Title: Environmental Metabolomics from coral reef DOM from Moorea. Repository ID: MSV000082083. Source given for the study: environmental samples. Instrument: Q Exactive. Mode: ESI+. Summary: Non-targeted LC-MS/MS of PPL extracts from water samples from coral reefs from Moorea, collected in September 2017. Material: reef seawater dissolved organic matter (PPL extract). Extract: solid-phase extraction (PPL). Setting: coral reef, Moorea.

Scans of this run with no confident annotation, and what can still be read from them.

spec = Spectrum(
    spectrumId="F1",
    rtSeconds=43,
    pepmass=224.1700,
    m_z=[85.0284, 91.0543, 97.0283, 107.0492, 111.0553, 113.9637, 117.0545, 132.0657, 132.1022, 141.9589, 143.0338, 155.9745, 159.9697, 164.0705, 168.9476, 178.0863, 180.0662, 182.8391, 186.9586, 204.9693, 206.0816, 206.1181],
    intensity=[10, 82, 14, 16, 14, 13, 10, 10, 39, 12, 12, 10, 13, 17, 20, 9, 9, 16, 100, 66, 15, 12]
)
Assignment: No formula scored well. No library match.

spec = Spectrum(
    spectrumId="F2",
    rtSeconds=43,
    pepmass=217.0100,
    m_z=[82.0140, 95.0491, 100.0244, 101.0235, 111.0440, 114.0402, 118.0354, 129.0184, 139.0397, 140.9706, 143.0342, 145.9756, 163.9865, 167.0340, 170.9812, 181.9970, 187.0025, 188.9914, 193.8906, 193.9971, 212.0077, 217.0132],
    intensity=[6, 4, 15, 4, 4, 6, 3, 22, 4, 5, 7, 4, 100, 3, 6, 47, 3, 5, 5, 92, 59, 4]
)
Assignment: Low-mass fragments fit 129.0184 C5H5O4+. No formula scored well. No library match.

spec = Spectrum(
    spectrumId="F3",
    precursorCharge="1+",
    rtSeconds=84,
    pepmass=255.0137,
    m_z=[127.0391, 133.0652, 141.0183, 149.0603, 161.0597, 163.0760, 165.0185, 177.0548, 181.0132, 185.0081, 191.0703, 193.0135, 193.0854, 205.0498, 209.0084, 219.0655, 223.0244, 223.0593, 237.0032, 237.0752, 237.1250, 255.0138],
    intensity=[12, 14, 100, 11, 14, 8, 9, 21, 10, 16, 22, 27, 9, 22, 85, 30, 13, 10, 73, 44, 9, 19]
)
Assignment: C10H7O8+; most likely C10H6O8 as [M+H]+. No structure assigned.
Fragment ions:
  141.0183: C6H5O4+
  165.0185: C8H5O4+
  181.0132: C8H5O5+
  185.0081: C7H5O6+
  193.0135: C9H5O5+
  209.0084: C9H5O6+
  255.0138: C10H7O8+ precursor

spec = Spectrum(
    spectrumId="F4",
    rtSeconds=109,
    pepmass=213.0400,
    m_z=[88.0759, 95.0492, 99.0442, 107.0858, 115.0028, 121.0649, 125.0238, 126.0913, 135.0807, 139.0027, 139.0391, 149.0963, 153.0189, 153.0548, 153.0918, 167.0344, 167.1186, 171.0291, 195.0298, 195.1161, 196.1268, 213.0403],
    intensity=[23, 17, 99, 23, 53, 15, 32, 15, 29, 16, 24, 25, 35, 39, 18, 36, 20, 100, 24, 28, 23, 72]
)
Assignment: Neutral losses: H2O to 195.0298, C2H2O to 171.0291, CH2O2 to 167.0344, C2H4O2 to 153.0189. Low-mass fragments fit 171.0291 C7H7O5+, 153.0548 C8H9O3+, 139.0391 C7H7O3+, 125.0238 C6H5O3+, 115.0028 C4H3O4+, 99.0442 C5H7O2+, 95.0492 C6H7O+. No formula scored well. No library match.

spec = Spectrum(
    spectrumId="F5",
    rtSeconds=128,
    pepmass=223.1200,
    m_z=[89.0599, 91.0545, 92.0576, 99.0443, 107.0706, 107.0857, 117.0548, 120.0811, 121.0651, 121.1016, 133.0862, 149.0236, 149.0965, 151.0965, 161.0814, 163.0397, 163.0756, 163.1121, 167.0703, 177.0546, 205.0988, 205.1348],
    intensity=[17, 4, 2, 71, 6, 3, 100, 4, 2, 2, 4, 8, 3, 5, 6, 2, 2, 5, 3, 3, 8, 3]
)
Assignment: Low-mass fragments fit 163.1121 C11H15O+, 161.0814 C7H13O4+, 89.0599 C4H9O2+. No formula scored well. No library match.

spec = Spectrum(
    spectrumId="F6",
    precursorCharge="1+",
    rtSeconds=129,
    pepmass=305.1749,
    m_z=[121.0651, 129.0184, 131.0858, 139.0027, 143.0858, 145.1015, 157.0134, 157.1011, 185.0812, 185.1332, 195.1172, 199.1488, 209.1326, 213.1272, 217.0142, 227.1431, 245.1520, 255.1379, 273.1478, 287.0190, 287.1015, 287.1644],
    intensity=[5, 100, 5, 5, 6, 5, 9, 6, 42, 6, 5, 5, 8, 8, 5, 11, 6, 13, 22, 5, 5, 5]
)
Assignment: Ion formula probably C18H25O4+. This spectrum alone may not be enough to confirm it.
Fragment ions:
  121.0651: C8H9O+
  129.0184: C5H5O4+
  131.0858: C10H11+
  143.0858: C11H11+
  145.1015: C11H13+
  157.1011: C12H13+
  185.0812: C9H13O4+
  185.1332: C14H17+
  195.1172: C15H15+
  199.1488: C15H19+
  209.1326: C16H17+
  213.1272: C15H17O+
  227.1431: C16H19O+
  255.1379: C17H19O2+
  287.1644: C18H23O3+

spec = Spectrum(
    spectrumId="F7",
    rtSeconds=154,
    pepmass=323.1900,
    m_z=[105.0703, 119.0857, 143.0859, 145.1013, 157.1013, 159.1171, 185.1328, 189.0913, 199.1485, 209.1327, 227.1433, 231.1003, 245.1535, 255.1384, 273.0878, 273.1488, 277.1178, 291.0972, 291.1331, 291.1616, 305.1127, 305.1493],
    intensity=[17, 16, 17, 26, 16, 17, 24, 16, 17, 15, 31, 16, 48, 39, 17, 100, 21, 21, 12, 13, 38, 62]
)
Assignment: Low-mass fragments fit 159.1171 C12H15+, 157.1013 C12H13+, 145.1013 C11H13+, 143.0859 C11H11+, 119.0857 C9H11+, 105.0703 C8H9+. No formula scored well. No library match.

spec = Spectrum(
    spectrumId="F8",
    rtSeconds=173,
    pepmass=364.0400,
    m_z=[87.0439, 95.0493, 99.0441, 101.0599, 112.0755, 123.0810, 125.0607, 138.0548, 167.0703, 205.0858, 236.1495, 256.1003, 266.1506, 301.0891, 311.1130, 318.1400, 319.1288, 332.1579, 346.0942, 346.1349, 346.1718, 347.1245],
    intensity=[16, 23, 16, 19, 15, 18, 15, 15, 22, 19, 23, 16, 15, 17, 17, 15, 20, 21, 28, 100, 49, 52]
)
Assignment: Low-mass fragments fit 138.0548 C7H8NO2+, 123.0810 C8H11O+, 112.0755 C6H10NO+, 101.0599 C5H9O2+, 99.0441 C5H7O2+, 95.0493 C6H7O+, 87.0439 C4H7O2+. No formula scored well. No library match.

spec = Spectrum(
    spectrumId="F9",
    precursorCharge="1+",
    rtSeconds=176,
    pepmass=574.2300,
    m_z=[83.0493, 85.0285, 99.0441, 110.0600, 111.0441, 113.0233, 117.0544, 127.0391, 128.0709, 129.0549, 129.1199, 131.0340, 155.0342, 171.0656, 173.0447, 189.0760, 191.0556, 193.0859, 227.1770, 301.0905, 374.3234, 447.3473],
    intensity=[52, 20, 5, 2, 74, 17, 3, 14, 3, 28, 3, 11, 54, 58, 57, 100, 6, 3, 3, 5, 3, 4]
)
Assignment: Tentative formulas, best first: C29H36NO11+ 0.50. Under C29H36NO11+: fragments: 191.0556 C7H11O6+, 189.0760 C8H13O5+, 173.0447 C7H9O5+, 171.0656 C8H11O4+, 155.0342 C7H7O4+, 131.0340 C5H7O4+, 129.0549 C6H9O3+, 127.0391 C6H7O3+, 113.0233 C5H5O3+, 111.0441 C6H7O2+, 99.0441 C5H7O2+, 85.0285 C4H5O2+, 83.0493 C5H7O+. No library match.

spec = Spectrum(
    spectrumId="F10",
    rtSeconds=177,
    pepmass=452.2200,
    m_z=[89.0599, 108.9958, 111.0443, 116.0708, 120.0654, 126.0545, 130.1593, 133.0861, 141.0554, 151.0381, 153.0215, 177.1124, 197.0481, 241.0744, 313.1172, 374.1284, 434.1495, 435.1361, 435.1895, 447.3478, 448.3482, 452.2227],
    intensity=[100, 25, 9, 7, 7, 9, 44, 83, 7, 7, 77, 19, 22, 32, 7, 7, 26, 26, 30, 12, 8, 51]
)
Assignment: Low-mass fragments fit 141.0554 C7H9O3+, 133.0861 C6H13O3+, 130.1593 C8H20N+, 120.0654 C4H10NO3+, 116.0708 C5H10NO2+, 111.0443 C6H7O2+, 89.0599 C4H9O2+. No formula scored well. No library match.

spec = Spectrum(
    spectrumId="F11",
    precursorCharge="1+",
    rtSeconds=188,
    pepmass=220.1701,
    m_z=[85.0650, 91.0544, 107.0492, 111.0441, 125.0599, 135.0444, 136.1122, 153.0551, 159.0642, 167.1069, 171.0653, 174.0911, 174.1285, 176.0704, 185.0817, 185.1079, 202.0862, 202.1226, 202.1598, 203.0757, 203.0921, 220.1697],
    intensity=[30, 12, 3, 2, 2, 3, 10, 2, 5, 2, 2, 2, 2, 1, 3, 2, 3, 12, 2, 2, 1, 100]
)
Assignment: C14H22NO+; most likely C14H21NO as [M+H]+. No structure assigned.
Fragment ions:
  85.0650: C5H9O+
  91.0544: C7H7+
  107.0492: C7H7O+
  136.1122: C9H14N+
  174.1285: C12H16N+
  202.1598: C14H20N+
  220.1697: C14H22NO+ precursor

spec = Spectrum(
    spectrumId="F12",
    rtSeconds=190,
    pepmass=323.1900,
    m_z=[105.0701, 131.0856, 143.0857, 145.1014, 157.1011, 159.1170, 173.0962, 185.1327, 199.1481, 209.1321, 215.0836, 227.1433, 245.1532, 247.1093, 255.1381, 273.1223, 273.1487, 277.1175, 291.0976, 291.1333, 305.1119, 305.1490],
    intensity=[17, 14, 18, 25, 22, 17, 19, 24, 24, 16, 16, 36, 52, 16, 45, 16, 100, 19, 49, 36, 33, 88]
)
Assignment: Low-mass fragments fit 159.1170 C12H15+, 157.1011 C12H13+, 145.1014 C11H13+, 143.0857 C11H11+, 131.0856 C10H11+, 105.0701 C8H9+. No formula scored well. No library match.

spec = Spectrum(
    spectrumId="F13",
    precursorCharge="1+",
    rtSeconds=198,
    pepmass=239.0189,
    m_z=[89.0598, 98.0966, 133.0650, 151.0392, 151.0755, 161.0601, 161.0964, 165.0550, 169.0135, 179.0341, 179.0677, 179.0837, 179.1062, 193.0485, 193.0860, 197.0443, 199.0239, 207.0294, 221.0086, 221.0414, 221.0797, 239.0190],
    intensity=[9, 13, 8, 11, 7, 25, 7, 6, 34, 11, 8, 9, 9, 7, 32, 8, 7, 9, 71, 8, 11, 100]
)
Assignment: The ion is C10H7O7+.

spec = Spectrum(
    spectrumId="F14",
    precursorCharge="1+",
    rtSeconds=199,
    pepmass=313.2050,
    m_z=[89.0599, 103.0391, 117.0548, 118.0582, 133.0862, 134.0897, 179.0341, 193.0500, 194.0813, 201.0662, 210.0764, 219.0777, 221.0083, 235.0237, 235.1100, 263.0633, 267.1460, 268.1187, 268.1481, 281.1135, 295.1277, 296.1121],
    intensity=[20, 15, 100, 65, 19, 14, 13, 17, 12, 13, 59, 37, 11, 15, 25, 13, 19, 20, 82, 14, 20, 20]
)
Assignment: Neutral losses: C2H7N to 268.1481. Low-mass fragments fit 103.0391 C4H7O3+, 89.0599 C4H9O2+. No formula scored well. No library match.

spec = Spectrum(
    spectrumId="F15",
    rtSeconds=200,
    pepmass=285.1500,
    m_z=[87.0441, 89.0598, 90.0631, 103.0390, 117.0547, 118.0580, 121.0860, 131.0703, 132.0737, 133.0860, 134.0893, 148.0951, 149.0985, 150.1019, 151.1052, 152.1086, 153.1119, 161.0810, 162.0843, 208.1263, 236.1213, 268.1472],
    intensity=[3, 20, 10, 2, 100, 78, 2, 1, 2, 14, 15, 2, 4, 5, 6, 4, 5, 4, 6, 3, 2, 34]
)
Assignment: Low-mass fragments fit 133.0860 C6H13O3+, 117.0547 C5H9O3+, 89.0598 C4H9O2+. No formula scored well. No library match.

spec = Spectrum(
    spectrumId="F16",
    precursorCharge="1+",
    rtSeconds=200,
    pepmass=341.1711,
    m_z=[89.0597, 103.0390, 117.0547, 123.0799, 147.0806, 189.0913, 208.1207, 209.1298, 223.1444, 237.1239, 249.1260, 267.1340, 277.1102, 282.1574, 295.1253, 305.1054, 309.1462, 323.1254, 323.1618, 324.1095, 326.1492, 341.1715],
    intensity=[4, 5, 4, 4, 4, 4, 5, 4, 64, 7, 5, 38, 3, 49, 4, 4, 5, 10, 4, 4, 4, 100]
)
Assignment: Ion formula probably C16H25N2O6+. This ion alone may not settle the call.
Fragment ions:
  89.0597: C4H9O2+
  103.0390: C4H7O3+
  117.0547: C5H9O3+
  123.0799: C8H11O+
  147.0806: C10H11O+
  189.0913: C12H13O2+
  223.1444: C12H19N2O2+
  237.1239: C12H17N2O3+
  267.1340: C13H19N2O4+
  282.1574: C14H22N2O4+•
  323.1618: C16H23N2O5+
  341.1715: C16H25N2O6+ precursor

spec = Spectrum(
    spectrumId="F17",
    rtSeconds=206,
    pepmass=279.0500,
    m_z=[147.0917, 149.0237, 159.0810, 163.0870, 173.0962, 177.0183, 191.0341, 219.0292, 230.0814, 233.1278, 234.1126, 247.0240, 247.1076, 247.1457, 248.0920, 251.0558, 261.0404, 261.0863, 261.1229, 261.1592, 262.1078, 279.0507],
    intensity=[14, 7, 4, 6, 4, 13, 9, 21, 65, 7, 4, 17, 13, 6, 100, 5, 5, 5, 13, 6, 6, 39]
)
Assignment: Ion formula probably C13H11O7+.

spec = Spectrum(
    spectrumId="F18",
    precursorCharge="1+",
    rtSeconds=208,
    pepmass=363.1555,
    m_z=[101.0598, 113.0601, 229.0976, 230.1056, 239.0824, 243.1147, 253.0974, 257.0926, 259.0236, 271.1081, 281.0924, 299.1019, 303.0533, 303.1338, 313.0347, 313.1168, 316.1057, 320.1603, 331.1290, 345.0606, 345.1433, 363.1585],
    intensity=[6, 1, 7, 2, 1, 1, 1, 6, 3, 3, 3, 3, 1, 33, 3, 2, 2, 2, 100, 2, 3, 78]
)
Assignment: Neutral losses: CH4O to 331.1290, C2H4O2 to 303.1338. Tentative formulas, best first: C18H23N2O6+ 0.87. The first would be C18H22N2O6 as [M+H]+. Under C18H23N2O6+: fragments: 331.1290 C17H19N2O5+, 303.1338 C16H19N2O4+, 257.0926 C14H13N2O3+, 229.0976 C13H13N2O2+, 101.0598 C5H9O2+. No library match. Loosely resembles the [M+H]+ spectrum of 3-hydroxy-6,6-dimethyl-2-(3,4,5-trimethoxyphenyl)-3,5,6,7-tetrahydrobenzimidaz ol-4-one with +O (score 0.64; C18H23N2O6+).

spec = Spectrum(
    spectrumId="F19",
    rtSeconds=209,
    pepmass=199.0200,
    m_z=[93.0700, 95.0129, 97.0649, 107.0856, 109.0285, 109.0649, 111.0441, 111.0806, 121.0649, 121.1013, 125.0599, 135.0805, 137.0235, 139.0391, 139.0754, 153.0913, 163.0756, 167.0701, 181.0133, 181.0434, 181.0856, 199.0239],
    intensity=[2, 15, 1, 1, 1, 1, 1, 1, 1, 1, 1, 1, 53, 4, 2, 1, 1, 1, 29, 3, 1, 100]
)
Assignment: No formula scored well. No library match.

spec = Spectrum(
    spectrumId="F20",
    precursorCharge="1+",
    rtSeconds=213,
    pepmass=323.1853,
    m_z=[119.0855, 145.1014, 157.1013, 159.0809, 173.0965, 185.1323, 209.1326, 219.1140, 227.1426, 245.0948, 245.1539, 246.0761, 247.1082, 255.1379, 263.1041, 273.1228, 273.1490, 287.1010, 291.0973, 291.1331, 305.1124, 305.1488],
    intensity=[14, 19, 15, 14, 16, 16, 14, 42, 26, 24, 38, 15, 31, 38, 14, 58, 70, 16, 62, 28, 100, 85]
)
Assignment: Low-mass fragments fit 157.1013 C12H13+, 145.1014 C11H13+, 119.0855 C9H11+. No formula scored well. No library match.

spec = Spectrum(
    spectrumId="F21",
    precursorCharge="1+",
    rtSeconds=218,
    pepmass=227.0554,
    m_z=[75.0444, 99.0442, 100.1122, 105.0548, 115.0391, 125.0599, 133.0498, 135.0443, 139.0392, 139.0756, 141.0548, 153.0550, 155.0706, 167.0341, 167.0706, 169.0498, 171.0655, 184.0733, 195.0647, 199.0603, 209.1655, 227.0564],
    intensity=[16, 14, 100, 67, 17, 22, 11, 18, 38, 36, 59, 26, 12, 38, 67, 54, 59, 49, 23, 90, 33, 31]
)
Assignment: Neutral losses: CO to 199.0603, C2H4O2 to 167.0341, C2H2O3 to 153.0550, C3H2O3 to 141.0548. Low-mass fragments fit 171.0655 C8H11O4+, 169.0498 C8H9O4+, 155.0706 C8H11O3+, 153.0550 C8H9O3+, 141.0548 C7H9O3+, 139.0392 C7H7O3+, 133.0498 C5H9O4+, 125.0599 C7H9O2+, 115.0391 C5H7O3+, 105.0548 C4H9O3+, 99.0442 C5H7O2+, 75.0444 C3H7O2+. No formula scored well. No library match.

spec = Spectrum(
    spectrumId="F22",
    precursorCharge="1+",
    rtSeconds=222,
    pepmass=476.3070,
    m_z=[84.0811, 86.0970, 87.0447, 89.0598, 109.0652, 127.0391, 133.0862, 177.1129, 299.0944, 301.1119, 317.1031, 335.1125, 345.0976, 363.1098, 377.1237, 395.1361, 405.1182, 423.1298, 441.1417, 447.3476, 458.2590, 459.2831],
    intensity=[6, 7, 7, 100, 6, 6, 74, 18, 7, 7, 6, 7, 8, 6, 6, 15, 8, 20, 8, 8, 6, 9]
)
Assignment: [M+NH4]+ of C20H42O11, probably decaethylene glycol, OCCOCCOCCOCCOCCOCCOCCOCCOCCOCCO. Likely class: Organooxygen compounds.
Fragment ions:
  87.0447: C4H7O2+
  89.0598: C4H9O2+ (*CCOCCO)
  109.0652: C7H9O+
  127.0391: C6H7O3+
  133.0862: C6H13O3+ (*CCOCCOCCO)
  177.1129: C8H17O4+ (*CCOCCOCCOCCO)
Structure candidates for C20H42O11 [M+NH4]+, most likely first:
  decaethylene glycol, OCCOCCOCCOCCOCCOCCOCCOCCOCCOCCO, p=84%
  none of these, p=16%
